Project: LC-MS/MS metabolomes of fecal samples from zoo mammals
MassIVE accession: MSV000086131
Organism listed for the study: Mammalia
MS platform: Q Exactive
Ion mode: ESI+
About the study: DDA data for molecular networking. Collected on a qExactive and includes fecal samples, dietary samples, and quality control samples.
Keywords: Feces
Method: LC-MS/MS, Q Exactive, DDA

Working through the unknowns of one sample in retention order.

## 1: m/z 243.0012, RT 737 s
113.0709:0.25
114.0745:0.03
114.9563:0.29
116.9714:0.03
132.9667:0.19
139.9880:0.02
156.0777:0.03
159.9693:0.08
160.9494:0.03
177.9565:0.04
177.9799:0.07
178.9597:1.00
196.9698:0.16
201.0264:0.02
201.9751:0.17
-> Likely inorganic or metal-containing ion. Estimated probability 0.80.

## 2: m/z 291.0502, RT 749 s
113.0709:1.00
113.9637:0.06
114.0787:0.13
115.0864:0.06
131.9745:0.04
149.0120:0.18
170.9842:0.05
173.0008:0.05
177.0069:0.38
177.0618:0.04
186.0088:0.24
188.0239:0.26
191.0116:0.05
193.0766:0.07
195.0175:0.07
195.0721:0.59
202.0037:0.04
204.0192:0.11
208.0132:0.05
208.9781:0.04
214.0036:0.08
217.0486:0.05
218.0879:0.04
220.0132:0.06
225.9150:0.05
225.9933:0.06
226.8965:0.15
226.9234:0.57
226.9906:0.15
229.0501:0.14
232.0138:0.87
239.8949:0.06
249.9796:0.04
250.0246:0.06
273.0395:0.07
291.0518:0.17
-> By mass alone: 115.0864 C5H11N2O+, 113.0709 C5H9N2O+.

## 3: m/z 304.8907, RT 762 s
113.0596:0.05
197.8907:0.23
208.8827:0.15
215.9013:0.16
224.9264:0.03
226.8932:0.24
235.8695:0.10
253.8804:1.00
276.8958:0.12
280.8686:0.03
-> Likely inorganic or metal-containing ion. Estimated probability 0.80.
